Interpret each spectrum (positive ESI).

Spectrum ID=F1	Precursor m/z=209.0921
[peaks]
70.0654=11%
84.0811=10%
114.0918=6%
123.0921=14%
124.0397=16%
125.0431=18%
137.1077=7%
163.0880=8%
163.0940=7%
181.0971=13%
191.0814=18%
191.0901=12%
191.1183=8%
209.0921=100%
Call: C10H13N2O3+; most likely C10H12N2O3 as [M+H]+. No structure assigned. A better scan would help confirm this. Energy setting: 30.
Annotated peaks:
  70.0654 C4H8N+
  84.0811 C5H10N+
  123.0921 C7H11N2+ loss of C3H2O3
  124.0397 C6H6NO2+ loss of C4H7NO
  137.1077 C8H13N2+ loss of C2O3
  163.0880 C9H11N2O+ loss of CH2O2
  209.0921 C10H13N2O3+ precursor

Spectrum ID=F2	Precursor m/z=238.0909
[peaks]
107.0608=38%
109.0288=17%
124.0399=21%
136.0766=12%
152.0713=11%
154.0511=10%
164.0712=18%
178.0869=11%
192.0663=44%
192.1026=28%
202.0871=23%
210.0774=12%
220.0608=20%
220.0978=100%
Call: By mass alone: 152.0713 C8H10NO2+, 136.0766 C8H10NO+, 124.0399 C6H6NO2+, 109.0288 C6H5O2+. Energy setting: 30.

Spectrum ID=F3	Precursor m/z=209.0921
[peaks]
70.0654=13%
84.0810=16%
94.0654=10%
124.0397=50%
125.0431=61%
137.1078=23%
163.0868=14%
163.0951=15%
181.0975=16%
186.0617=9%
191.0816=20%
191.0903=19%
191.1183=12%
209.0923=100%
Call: C10H13N2O3+; most likely C10H12N2O3 as [M+H]+. No structure assigned. A better scan would help confirm this. Energy setting: 30.
Annotated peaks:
  70.0654 C4H8N+
  84.0810 C5H10N+
  94.0654 C6H8N+
  124.0397 C6H6NO2+ loss of C4H7NO
  137.1078 C8H13N2+ loss of C2O3
  163.0868 C9H11N2O+ loss of CH2O2
  181.0975 C9H13N2O2+ loss of CO
  209.0923 C10H13N2O3+ precursor

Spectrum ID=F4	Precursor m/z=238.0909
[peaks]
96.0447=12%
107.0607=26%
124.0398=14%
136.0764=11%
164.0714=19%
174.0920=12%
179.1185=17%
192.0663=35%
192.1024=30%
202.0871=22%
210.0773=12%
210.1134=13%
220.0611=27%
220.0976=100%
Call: By mass alone: 174.0920 C11H12NO+, 136.0764 C8H10NO+, 124.0398 C6H6NO2+, 96.0447 C5H6NO+. Energy setting: 30.

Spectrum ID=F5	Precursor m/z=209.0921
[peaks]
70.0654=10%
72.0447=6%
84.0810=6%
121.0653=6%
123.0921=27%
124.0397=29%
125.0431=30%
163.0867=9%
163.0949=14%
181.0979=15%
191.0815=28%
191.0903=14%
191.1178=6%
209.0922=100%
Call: C10H13N2O3+; most likely C10H12N2O3 as [M+H]+. No structure assigned. A better scan would help confirm this. Energy setting: 30.
Annotated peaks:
  70.0654 C4H8N+
  72.0447 C3H6NO+
  84.0810 C5H10N+
  121.0653 C8H9O+ loss of C2H4N2O2
  123.0921 C7H11N2+ loss of C3H2O3
  124.0397 C6H6NO2+ loss of C4H7NO
  163.0867 C9H11N2O+ loss of CH2O2
  181.0979 C9H13N2O2+ loss of CO
  209.0922 C10H13N2O3+ precursor

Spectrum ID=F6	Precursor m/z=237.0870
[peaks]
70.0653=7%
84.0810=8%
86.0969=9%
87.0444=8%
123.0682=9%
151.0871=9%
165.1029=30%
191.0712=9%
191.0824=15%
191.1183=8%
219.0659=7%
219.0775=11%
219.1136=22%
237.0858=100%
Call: Neutral losses: H2O to 219.0775, CH2O2 to 191.0824, C3H2O3 to 151.0871. By mass alone: 165.1029 C9H13N2O+, 151.0871 C8H11N2O+, 87.0444 C4H7O2+, 86.0969 C5H12N+, 84.0810 C5H10N+, 70.0653 C4H8N+. Commonly read as 86.0969 (leucine or isoleucine immonium), 84.0810 (lysine or pipecolate immonium), 70.0653 (proline immonium), though other structures fit. Energy setting: 30.

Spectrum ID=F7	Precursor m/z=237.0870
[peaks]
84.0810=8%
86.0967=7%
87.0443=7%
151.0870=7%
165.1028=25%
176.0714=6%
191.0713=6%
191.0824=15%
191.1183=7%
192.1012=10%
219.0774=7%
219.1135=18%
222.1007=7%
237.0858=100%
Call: Neutral losses: H2O to 219.0774, CH2O2 to 191.0824, C3H2O3 to 151.0870. By mass alone: 165.1028 C9H13N2O+, 151.0870 C8H11N2O+, 87.0443 C4H7O2+, 84.0810 C5H10N+. Commonly read as 84.0810 (lysine or pipecolate immonium), though other structures fit. Energy setting: 30.

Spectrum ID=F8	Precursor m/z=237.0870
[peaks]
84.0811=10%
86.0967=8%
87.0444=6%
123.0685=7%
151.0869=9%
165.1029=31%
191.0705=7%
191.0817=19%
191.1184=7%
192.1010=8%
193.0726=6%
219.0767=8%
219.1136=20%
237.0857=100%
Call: Neutral losses: H2O to 219.0767, CH2O2 to 191.0817, C3H2O3 to 151.0869. By mass alone: 165.1029 C9H13N2O+, 87.0444 C4H7O2+, 84.0811 C5H10N+. Commonly read as 84.0811 (lysine or pipecolate immonium), though other structures fit. Energy setting: 30.

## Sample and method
Acquired on: Thermo Orbitrap Exploris 480
Extract: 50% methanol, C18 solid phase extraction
Material: feces
Clinical group: ME/CFS patient
Sample metadata: sample source: Fecal sample; chromatography: Reversed phase; CORTECS UPLC T3 (50 x 2.1mm, 1.6um); condition: MECFS
Study: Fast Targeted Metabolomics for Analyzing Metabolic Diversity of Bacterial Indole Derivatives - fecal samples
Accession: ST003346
